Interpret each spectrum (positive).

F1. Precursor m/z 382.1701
[pk 104.1069 100 = C5H14NO+ / pk 350.1823 67 / pk 138.0556 64 = C7H8NO2+ / pk 144.0650 55 = C6H10NO3+ / pk 126.0552 36 = C6H8NO2+ / pk 364.1472 35 / pk 318.1377 31 / pk 318.1003 31 / pk 336.1115 28 / pk 346.1321 28 / pk 247.1887 26 / pk 336.1451 22 / pk 152.0701 21 = C8H10NO2+ / pk 322.1310 21 / pk 110.0595 18 = C6H8NO+ / pk 88.0753 18 = C4H10NO+ / pk 190.1067 18 = C8H16NO4+ / pk 160.0959 17 = C7H14NO3+ / pk 100.0760 17 = C5H10NO+ / pk 286.1075 17 / pk 170.0815 16 = C8H12NO3+ / pk 148.0968 16 = C6H14NO3+]
Likely formula C15H27NO10 ([M+H]+, ion C15H28NO10+). Class: Organooxygen compounds. This scan alone may not settle the call. Confidence 0.89. Retention time: 73 s.

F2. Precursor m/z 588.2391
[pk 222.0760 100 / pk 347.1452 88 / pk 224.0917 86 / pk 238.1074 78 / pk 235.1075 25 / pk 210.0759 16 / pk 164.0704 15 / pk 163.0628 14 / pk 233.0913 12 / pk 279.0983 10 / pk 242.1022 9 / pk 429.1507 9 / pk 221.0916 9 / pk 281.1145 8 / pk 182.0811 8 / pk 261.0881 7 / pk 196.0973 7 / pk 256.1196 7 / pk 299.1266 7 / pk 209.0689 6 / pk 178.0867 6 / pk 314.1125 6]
Formula candidates: C21H44NNaO14P+, score 0.11. Retention time: 75 s.

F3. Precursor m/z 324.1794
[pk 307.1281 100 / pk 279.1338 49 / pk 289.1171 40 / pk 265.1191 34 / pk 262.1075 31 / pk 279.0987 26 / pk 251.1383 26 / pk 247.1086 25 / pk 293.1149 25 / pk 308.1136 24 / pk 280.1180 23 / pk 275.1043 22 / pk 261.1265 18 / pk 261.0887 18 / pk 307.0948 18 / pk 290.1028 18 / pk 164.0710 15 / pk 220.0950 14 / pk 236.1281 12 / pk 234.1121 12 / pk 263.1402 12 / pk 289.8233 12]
Ion formula probably C15H27NNaO5+. This ion alone may not settle the call. Some main peaks are unassigned, so the spectrum may be mixed. Retention time: 83 s.

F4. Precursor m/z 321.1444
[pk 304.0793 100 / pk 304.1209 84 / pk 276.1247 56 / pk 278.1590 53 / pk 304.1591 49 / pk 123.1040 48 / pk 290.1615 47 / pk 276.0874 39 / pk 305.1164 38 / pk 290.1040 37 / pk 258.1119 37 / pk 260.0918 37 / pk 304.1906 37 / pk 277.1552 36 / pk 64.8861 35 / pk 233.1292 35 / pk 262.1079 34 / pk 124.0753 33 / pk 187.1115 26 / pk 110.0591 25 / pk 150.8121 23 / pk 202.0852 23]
Ion formula probably C16H21N2O5+. This spectrum alone may not be enough to confirm it. Retention time: 87 s.

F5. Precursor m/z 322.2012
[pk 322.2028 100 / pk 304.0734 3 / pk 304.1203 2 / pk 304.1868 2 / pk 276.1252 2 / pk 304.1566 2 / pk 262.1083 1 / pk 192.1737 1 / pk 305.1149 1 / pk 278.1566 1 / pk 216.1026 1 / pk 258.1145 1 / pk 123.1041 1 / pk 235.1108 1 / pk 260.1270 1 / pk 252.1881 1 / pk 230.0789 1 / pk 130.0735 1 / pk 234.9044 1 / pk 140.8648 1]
Ion formula probably C18H28NO4+. Retention time: 88 s.

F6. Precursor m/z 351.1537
[pk 160.0967 100 = C7H14NO3+ / pk 174.1124 53 = C8H16NO3+ / pk 334.1336 33 / pk 88.0752 26 = C4H10NO+ / pk 320.1716 19 / pk 306.0981 19 = C15H16NO6+ (C2H7N lost) / pk 334.0938 17 / pk 142.0858 16 = C7H12NO2+ / pk 316.1207 14 / pk 84.0805 14 = C5H10N+ / pk 334.1706 13 / pk 144.1017 12 = C7H14NO2+ / pk 234.1125 12 = C13H16NO3+ / pk 307.1306 12 / pk 266.1741 11 / pk 132.1019 11 = C6H14NO2+ / pk 98.0600 11 = C5H8NO+ / pk 112.0756 11 = C6H10NO+ / pk 308.1982 11 / pk 282.1621 10 / pk 292.1221 10 / pk 130.0858 9 = C6H12NO2+]
Ion formula probably C17H23N2O6+. This scan alone may not settle the call. Confidence 0.67. Retention time: 108 s.

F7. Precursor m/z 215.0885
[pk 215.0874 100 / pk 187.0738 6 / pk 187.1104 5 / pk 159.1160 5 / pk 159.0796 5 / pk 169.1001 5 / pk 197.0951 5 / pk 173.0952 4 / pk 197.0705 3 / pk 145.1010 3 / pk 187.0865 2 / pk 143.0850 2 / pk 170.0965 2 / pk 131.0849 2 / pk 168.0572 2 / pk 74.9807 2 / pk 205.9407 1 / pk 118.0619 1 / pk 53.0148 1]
Reads as calcium adduct ion (CaC8H19N2S+). Confidence 0.52. Retention time: 119 s.

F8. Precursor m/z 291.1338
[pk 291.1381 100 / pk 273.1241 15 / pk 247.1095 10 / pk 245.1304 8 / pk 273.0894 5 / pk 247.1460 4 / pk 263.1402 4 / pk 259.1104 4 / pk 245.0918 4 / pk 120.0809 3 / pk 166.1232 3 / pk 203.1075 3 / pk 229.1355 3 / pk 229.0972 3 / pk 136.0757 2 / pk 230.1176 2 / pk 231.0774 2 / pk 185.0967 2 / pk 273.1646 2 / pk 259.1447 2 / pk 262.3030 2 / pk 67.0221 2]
Precursor loses H2O to 273.1241, C2H6O to 245.0918. Small ions: 166.1232 C10H16NO+, 136.0757 C8H10NO+, 120.0809 C8H10N+. Retention time: 139 s.

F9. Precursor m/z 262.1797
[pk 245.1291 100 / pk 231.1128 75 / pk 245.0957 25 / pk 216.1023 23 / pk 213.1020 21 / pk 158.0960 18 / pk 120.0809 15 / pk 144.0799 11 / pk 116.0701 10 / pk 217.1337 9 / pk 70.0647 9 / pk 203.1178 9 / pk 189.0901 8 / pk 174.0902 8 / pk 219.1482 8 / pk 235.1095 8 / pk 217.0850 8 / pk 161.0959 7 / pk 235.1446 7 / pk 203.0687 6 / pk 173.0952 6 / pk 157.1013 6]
Ion formula probably C16H24NO2+. Some main peaks are unassigned, so the spectrum may be mixed. Retention time: 155 s.

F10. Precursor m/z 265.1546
[pk 265.1546 100 = precursor / pk 247.1083 49 / pk 247.1440 40 = C14H19N2O2+ (H2O lost) / pk 72.0805 34 = C4H10N+ / pk 120.0807 20 = C8H10N+ / pk 229.0973 14 / pk 122.0713 9 / pk 219.1153 8 / pk 237.1237 6 = C12H17N2O3+ (C2H4 lost) / pk 233.1283 5 = C13H17N2O2+ (CH4O lost) / pk 221.1286 5 = C12H17N2O2+ (C2H4O lost) / pk 219.1486 5 = C13H19N2O+ (CH2O2 lost) / pk 205.0848 4 = C12H13O3+ (C2H8N2 lost) / pk 237.0883 4 / pk 203.1164 4 / pk 123.0790 3 / pk 220.0944 3 / pk 215.1173 3 = C13H15N2O+ (CH6O2 lost) / pk 248.1282 3 = C14H18NO3+ (NH3 lost) / pk 192.1011 3 = C11H14NO2+ (C3H7NO lost) / pk 177.0547 3 = C10H9O3+ (C4H12N2 lost) / pk 149.0225 3 = C8H5O3+]
Likely formula C14H20N2O3 ([M+H]+, ion C14H21N2O3+). Confidence 0.89. Retention time: 165 s.

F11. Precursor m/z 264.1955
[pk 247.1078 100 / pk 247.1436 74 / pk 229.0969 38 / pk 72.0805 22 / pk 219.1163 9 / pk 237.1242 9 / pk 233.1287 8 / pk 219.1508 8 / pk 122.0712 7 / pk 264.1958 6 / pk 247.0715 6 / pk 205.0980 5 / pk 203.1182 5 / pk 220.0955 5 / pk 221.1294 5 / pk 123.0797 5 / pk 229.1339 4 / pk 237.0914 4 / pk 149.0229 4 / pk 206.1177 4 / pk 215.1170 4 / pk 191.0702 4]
Ion formula probably C16H26NO2+. Some main peaks are unassigned, so the spectrum may be mixed. Retention time: 175 s.

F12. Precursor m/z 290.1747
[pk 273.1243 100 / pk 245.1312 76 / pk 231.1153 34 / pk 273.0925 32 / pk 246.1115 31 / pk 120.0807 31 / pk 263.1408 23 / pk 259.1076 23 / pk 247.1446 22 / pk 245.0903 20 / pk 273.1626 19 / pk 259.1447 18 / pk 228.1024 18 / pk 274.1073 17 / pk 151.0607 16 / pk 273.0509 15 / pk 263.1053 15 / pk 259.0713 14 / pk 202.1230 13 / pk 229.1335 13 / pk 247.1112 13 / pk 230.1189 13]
Ion formula probably C17H24NO3+. Some main peaks are unassigned, so the spectrum may be mixed. Retention time: 178 s.

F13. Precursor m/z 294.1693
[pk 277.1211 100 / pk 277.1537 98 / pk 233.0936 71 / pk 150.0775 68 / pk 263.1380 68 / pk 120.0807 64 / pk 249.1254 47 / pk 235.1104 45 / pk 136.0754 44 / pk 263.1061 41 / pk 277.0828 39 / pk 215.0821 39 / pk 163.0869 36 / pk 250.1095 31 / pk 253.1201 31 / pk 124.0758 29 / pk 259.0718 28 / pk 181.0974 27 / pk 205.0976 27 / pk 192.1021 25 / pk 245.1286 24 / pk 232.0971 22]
Small ions: 150.0775 C6H8N5+, 136.0754 C8H10NO+, 124.0758 C7H10NO+, 120.0807 C8H10N+. Retention time: 188 s.

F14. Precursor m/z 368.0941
[pk 144.0652 100 = C6H10NO3+ / pk 191.0483 98 = C6H11N2O3S+ / pk 122.0089 88 / pk 350.1224 46 / pk 350.1612 42 / pk 322.1319 27 / pk 112.0395 27 = C5H6NO2+ / pk 74.0059 26 = C2H4NS+ / pk 84.0446 24 = C4H6NO+ / pk 332.1158 22 / pk 304.1198 21 / pk 130.0500 20 = C5H8NO3+ / pk 350.2015 17 / pk 222.0262 15 = C7H12NO3S2+ / pk 262.1076 15 / pk 308.1167 14 = C12H22NO6S+ (N2S lost) / pk 136.0758 14 = C8H10NO+ / pk 276.1273 11 = C12H22NO4S+ (N2O2S lost) / pk 244.0982 10 / pk 286.1106 10 / pk 139.0744 10 = C8H11O2+ / pk 124.0767 9]
Likely formula C12H21N3O6S2 ([M+H]+, ion C12H22N3O6S2+). Confidence 0.85. Retention time: 194 s.

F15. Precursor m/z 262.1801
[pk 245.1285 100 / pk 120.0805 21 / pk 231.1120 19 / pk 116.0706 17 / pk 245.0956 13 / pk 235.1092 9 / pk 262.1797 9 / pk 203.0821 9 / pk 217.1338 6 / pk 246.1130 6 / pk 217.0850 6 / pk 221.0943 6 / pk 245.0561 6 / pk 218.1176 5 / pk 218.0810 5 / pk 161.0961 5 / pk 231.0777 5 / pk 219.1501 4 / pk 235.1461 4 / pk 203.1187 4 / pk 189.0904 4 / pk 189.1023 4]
Small ions: 120.0805 C8H10N+, 116.0706 C5H10NO2+. Retention time: 196 s.

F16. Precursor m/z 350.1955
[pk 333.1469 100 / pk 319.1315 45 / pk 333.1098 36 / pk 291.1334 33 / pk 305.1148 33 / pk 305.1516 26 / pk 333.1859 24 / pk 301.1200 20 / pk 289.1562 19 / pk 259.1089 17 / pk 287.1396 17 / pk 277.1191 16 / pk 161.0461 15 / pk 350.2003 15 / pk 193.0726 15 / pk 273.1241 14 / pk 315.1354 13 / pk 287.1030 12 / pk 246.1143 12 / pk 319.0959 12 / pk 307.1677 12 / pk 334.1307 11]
Not annotated. Retention time: 206 s.

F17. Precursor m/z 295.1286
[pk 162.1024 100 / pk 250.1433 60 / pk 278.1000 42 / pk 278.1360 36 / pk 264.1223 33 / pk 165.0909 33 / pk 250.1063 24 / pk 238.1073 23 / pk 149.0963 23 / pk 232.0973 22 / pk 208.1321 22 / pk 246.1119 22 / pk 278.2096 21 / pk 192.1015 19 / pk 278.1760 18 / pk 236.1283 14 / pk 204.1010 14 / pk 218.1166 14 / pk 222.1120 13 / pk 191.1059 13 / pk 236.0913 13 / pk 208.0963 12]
Ion formula probably C14H19N2O5+. This scan alone may not settle the call. Retention time: 229 s.

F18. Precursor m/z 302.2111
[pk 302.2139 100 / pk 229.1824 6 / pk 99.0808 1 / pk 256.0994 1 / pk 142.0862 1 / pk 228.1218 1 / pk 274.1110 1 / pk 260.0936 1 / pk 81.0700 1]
Formula candidates: C19H28NO2+, score 0.63. Top candidate: [M+H]+ of C19H27NO2. Assuming C19H28NO2+: peaks explained: 142.0862 C7H12NO2+, 99.0808 C6H11O+, 81.0700 C6H9+. Retention time: 231 s.

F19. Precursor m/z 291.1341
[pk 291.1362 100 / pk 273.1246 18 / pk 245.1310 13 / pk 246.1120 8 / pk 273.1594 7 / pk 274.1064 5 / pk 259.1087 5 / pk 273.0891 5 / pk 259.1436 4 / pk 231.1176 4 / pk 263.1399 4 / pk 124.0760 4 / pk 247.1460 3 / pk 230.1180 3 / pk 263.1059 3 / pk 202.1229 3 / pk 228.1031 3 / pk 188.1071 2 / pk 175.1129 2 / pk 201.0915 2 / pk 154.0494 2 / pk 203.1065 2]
Precursor loses NH3 to 274.1064, H2O to 273.1246, CH4O to 259.1087, CH3NO to 246.1120. Small ions: 154.0494 C7H8NO3+, 124.0760 C7H10NO+. Retention time: 257 s.

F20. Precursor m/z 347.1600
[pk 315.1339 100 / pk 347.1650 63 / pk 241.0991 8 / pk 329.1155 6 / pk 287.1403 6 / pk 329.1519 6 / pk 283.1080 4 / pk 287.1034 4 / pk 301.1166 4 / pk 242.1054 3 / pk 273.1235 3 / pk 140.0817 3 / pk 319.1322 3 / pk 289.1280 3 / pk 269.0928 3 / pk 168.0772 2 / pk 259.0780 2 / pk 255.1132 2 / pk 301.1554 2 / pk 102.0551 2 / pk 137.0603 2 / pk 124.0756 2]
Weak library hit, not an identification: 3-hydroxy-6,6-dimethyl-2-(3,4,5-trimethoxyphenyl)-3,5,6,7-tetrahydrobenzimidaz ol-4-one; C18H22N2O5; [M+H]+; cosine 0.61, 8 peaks. Precursor loses CH4O to 315.1339. Retention time: 258 s.

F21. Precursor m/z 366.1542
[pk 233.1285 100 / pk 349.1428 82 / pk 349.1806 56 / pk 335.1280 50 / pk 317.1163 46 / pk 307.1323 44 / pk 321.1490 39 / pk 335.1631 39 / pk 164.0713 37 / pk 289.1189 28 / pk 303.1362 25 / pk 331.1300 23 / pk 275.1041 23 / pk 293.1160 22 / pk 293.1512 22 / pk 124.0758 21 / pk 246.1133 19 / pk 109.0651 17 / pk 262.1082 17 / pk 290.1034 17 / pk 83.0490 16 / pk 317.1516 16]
Small ions: 124.0758 C7H10NO+, 109.0651 C7H9O+, 83.0490 C5H7O+. Retention time: 258 s.

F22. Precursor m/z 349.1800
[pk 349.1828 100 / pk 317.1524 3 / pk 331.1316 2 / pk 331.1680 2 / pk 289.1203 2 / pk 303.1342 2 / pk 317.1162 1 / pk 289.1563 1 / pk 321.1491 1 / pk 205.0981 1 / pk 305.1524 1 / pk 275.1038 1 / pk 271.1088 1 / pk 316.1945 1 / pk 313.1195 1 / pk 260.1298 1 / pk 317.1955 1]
Reads as metal adduct ion. Confidence 0.56. Retention time: 265 s.

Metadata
Source given for the study: environmental samples
MS platform: Q Exactive
Preparation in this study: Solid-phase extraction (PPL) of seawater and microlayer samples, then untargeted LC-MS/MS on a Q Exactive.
Material: total organic matter
Extract: solid-phase extraction (PPL)
Setting: seaspray mesocosm
Dataset: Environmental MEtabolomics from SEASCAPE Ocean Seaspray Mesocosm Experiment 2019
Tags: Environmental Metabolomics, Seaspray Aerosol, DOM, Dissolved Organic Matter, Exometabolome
